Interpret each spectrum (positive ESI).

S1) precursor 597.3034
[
98.984   623 [H4O4P+]
109.100   467
155.010   1669 [C3H8O5P+]
173.022   620 [C3H10O6P+]
263.238   417 [C18H31O+]
337.275   10000 [C21H37O3+]
338.277   2192
]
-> Tentatively the lipid LPI 18:2 (C27H49O12P, [M+H]+). Estimated probability 0.67. tR 6.6 min.

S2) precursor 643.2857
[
176.992   1215 [C3H7NaO5P+]
195.004   661 [C3H9NaO6P+]
203.052   717 [C6H12NaO6+]
265.009   2407 [C6H11NaO8P+]
283.020   4712 [C6H13NaO9P+]
284.025   619
337.278   661
361.271   1636 [C21H38NaO3+]
401.265   1052
461.204   681
463.222   4211 [C23H37NaO6P+]
464.228   676
481.236   1132
643.286   10000 [C29H49NaO12P+ (precursor)]
]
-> Tentatively the lipid LPI 20:4 (C29H49O12P, [M+Na]+). Estimated probability 0.57. tR 6.6 min.

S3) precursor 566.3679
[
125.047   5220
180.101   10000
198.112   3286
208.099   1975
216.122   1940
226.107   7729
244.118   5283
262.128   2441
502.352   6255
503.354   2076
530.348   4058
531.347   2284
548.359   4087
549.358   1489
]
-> Precursor loses H2O to 548.359, 2 H2O to 530.348, CH2O2 + H2O to 502.352. tR 7.1 min.

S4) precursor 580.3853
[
125.046   6504
194.118   7520 [C11H16NO2+]
212.129   2803 [C11H18NO3+]
230.139   4353 [C11H20NO4+]
240.123   10000 [C12H18NO4+]
258.135   6221 [C12H20NO5+]
276.145   3423 [C12H22NO6+]
498.357   2045 [C31H48NO4+]
516.365   7363
517.370   2959
544.363   8149 [C32H50NO6+]
545.365   3538
562.372   7783 [C32H52NO7+]
563.378   2717
]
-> Best ion formula, uncertain: C32H54NO8+. Estimated probability 0.69. tR 7.2 min.

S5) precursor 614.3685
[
120.082   2218 [C8H10N+]
125.047   5605 [C6H7NO2+•]
176.070   2822 [C10H10NO2+]
228.100   5176 [C11H16O5+•]
246.112   2476 [C14H16NO3+]
256.098   2515 [C15H14NO3+]
274.106   10000 [C15H16NO4+]
292.119   7822 [C15H18NO5+]
310.129   3682 [C15H20NO6+]
550.355   5215 [C34H48NO5+]
578.347   7407 [C35H48NO6+]
579.355   3428 [C35H49NO6+•]
596.357   7612 [C35H50NO7+]
597.358   2573
]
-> Best ion formula, uncertain: C35H52NO8+. Estimated probability 0.69. tR 7.3 min.

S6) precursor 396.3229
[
90.056   1189 [C3H8NO2+]
132.077   10000 [C4H10N3O2+]
133.080   441
341.177   1129
359.185   528
396.321   699 [C22H42N3O3+ (precursor)]
]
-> Best ion formula, uncertain: C22H42N3O3+. Class: Carboxylic acids and derivatives. Estimated probability 0.53. tR 7.3 min.

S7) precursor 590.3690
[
120.080   2096 [C8H10N+]
125.048   4785 [C6H7NO2+•]
210.092   1997 [C14H12NO+]
228.103   4780 [C14H14NO2+]
246.114   3484
256.098   3198 [C15H14NO3+]
264.122   2424 [C14H18NO4+]
274.107   10000 [C15H16NO4+]
292.119   5444 [C15H18NO5+]
310.130   3428 [C15H20NO6+]
526.355   3579 [C32H48NO5+]
554.347   7632 [C33H48NO6+]
555.347   2671
572.355   5806
]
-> Best ion formula, uncertain: C33H52NO8+. Estimated probability 0.67. tR 7.3 min.

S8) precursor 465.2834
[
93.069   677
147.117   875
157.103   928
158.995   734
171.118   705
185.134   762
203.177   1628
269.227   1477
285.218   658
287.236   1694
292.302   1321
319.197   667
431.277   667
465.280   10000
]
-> By mass alone: 171.118 C13H15+, 147.117 C11H15+. tR 7.4 min.

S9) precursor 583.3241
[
98.984   1849 [H4O4P+]
109.102   670 [C8H13+]
125.048   1114
155.011   10000 [C3H8O5P+]
194.117   1525
230.137   735
240.124   1941
258.133   1118
341.306   5239 [C21H41O3+]
342.311   1316
518.386   960
546.380   1633
558.021   834
564.386   1248
]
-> Tentatively the lipid LPI 18:0 (C27H53O12P, [M+H-H2O]+). Estimated probability 0.68. tR 7.5 min.

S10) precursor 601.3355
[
98.984   496 [H4O4P+]
155.010   1598 [C3H8O5P+]
341.305   10000 [C21H41O3+]
342.309   2749
]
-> Likely the lipid LPI 18:0 (C27H53O12P, [M+H]+). Estimated probability 0.78. tR 7.5 min.

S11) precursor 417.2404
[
81.070   1831 [C6H9+]
93.070   1265 [C7H9+]
95.086   3398 [C7H11+]
98.984   3604 [H4O4P+]
107.085   845 [C8H11+]
109.101   1427 [C8H13+]
121.101   1186 [C9H13+]
123.116   1497 [C9H15+]
137.132   954 [C10H17+]
147.116   1022
151.148   782 [C11H19+]
155.011   10000 [C3H8O5P+]
245.229   1192
263.236   3044 [C18H31O+]
]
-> Best ion formula, uncertain: C21H38O6P+. Estimated probability 0.64. tR 7.5 min.
Chance of each structure for C21H37O6P [M+H]+: CPA(18:2(9Z,12Z)/0:0), CCCCCC=CCC=CCCCCCCCC(=O)OCC1COP(=O)(O)O1, p=43%; none of these, p=57%

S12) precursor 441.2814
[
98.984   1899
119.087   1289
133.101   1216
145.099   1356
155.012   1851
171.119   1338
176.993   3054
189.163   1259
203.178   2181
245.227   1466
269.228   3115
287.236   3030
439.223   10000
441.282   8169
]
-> By mass alone: 133.101 C10H13+. tR 7.5 min.

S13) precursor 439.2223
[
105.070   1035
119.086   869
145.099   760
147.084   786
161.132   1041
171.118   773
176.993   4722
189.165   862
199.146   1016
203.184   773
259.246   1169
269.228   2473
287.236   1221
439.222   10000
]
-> By mass alone: 161.132 C12H17+, 119.086 C9H11+, 105.070 C8H9+. tR 7.6 min.

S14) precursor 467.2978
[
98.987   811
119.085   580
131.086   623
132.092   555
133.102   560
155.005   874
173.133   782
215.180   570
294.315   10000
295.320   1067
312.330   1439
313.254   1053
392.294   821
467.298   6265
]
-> By mass alone: 173.133 C13H17+, 133.102 C10H13+, 131.086 C10H11+, 119.085 C9H11+. tR 7.7 min.

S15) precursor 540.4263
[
102.091   541 [C5H12NO+]
123.117   2242 [C9H15+]
276.124   702
283.264   2712 [C18H35O2+]
284.268   850
340.322   10000 [C21H42NO2+]
341.322   3257
342.326   613
366.338   905 [C23H44NO2+]
540.425   2651 [C31H58NO6+ (precursor)]
]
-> Ion C31H58NO6+, likely [M+H]+ of C31H57NO6; structure open. Class: Fatty Acyls. Estimated probability 0.81. tR 7.8 min.
Chance of each structure for C31H57NO6 [M+H]+: CCCCCCCCCCCCCCCC(=O)OCCN1C(C)(C)CC(OC(=O)CCC(=O)O)CC1(C)C (in silico), p=23%; none of these, p=77%

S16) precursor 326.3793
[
186.222   2034 [C12H28N+]
187.225   241
326.378   10000 [C22H48N+ (precursor)]
]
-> Tentatively Didecyl-dimethylammonium, CCCCCCCCCC[N+](C)(C)CCCCCCCCCC or a related isomer (C22H48N, [M]+). Class: Organonitrogen compounds. A better scan would help confirm this. Estimated probability 0.58. tR 7.8 min.
Chance of each structure for C22H48N [M]+: Didecyl-dimethylammonium, CCCCCCCCCC[N+](C)(C)CCCCCCCCCC, p=58%; none of these, p=42%

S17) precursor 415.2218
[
98.985   503 [H4O4P+]
176.992   4324 [C3H7NaO5P+]
415.223   10000 [C19H37NaO6P+ (precursor)]
]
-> Best ion formula, uncertain: C19H37NaO6P+. Class: Glycerophospholipids. Estimated probability 0.74. tR 7.8 min.
Chance of each structure for C19H37O6P [M+Na]+: CPA(16:0/0:0), CCCCCCCCCCCCCCCC(=O)OCC1COP(=O)(O)O1, p=35%; none of these, p=65%

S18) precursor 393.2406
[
85.102   453 [C6H13+]
95.086   1425 [C7H11+]
98.984   5435 [H4O4P+]
109.101   542 [C8H13+]
155.010   10000 [C3H8O5P+]
]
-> Ion formula C19H38O6P+; adduct and structure open. Class: Glycerophospholipids. Estimated probability 0.99. tR 7.9 min.

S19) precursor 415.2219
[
95.086   497 [C7H11+]
176.993   3323 [C3H7NaO5P+]
415.221   10000 [C19H37NaO6P+ (precursor)]
]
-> Ion formula C19H37NaO6P+; adduct and structure open. Class: Glycerophospholipids. Estimated probability 0.94. tR 7.9 min.
Chance of each structure for C19H37O6P [M+Na]+: CPA(16:0/0:0), CCCCCCCCCCCCCCCC(=O)OCC1COP(=O)(O)O1, p=35%; none of these, p=65%

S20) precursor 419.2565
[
81.071   619 [C6H9+]
95.087   880
97.102   824 [C7H13+]
98.984   4417 [H4O4P+]
107.085   681 [C8H11+]
109.101   1005 [C8H13+]
111.079   461
121.101   1108 [C9H13+]
135.116   862 [C10H15+]
149.133   532 [C11H17+]
155.011   10000 [C3H8O5P+]
247.242   714 [C18H31+]
265.254   1348 [C18H33O+]
266.256   765
]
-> Ion formula C21H40O6P+; adduct and structure open. Class: Glycerophospholipids. Estimated probability 0.95. tR 8.1 min.

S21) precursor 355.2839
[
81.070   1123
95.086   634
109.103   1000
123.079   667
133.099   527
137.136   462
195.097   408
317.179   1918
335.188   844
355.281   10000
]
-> By mass alone: 95.086 C7H11+, 81.070 C6H9+. tR 8.1 min.

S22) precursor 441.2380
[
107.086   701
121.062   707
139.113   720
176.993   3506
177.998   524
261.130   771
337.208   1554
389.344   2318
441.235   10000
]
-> Tentatively CPA(18:1(9Z)/0:0), CCCCCCCCC=CCCCCCCCC(=O)OCC1COP(=O)(O)O1 or a related isomer (C21H39O6P, [M+Na]+). tR 8.1 min.

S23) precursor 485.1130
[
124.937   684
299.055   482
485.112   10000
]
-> Best ion formula, uncertain: C23H21F3N2NaO3S+. This ion alone may not settle the call. tR 8.2 min.

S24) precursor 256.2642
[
74.061   270
83.086   280 [C6H11+]
88.075   723 [C4H10NO+]
102.092   1420 [C5H12NO+]
116.106   241
130.125   353
144.136   375
172.171   392
256.263   10000 [C16H34NO+ (precursor)]
]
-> Ion C16H34NO+, likely [M+H]+ of C16H33NO; structure open. A better scan would help confirm this. Estimated probability 0.77. tR 8.3 min.
Chance of each structure for C16H33NO [M+H]+: Palmitamide, CCCCCCCCCCCCCCCC(N)=O, p=25%; none of these, p=75%

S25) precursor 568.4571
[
102.093   967
123.117   2311 [C9H15+]
311.295   3242 [C20H39O2+]
312.297   702
368.353   10000 [C23H46NO2+]
369.356   2764
394.367   1061 [C25H48NO2+]
568.456   3394 [C33H62NO6+ (precursor)]
]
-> Ion C33H62NO6+, likely [M+H]+ of C33H61NO6; structure open. Estimated probability 0.85. tR 8.4 min.
Chance of each structure for C33H61NO6 [M+H]+: CCCCCCCCCCCCCCCCCC(=O)OCCN1C(C)(C)CC(OC(=O)CCC(=O)O)CC1(C)C (in silico), p=21%; none of these, p=79%

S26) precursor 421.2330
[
155.012   415
349.211   10000 [C15H35NaO5P+]
350.216   2228
421.229   3491 [C18H39NaO7P+ (precursor)]
]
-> Ion C18H39NaO7P+, likely [M+Na]+ of C18H39O7P; structure open. Estimated probability 0.72. tR 8.7 min.
Chance of each structure for C18H39O7P [M+Na]+: Tri(butoxyethyl)phosphate, CCCCOCCOP(=O)(OCCOCCCC)OCCOCCCC, p=18%; 2-[2-(2-dodecoxyethoxy)ethoxy]ethyl dihydrogen phosphate, CCCCCCCCCCCCOCCOCCOCCOP(=O)(O)O, p=3%; none of these, p=79%

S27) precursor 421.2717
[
80.949   429
81.070   587 [C6H9+]
95.085   886 [C7H11+]
98.984   5059 [H4O4P+]
109.103   704
123.115   598
155.011   10000 [C3H8O5P+]
331.217   467
351.232   992
]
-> Ion C21H42O6P+, likely [M+H]+ of C21H41O6P; structure open. Estimated probability 0.74. tR 8.9 min.

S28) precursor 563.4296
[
247.167   1578 [C14H24NaO2+]
265.255   438
339.250   10000 [C18H36NaO4+]
340.255   1726
561.417   662
563.430   2017 [C32H60NaO6+ (precursor)]
]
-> Best ion formula, uncertain: C32H60NaO6+. Estimated probability 0.59. tR 9.0 min.

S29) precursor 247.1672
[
107.059   1249
115.965   578
124.088   10000 [C6H10N3+]
125.096   591
127.965   504
141.978   541
148.086   3071
157.973   572
165.116   1323
166.987   609
]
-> Best ion formula, uncertain: C12H19N6+. The call may need more than this one scan. Estimated probability 0.52. tR 9.1 min.

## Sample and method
Source: Homo sapiens
Acquired on: maXis
This injection: clinical group: healthy; material: blood plasma; extract: ethanol-water (9:1); method: C18 reverse phase, positive ESI, Bruker maXis Impact HD
Study: U19 - HNRC Plasma HIV and Depression - Updated Project - ReDU
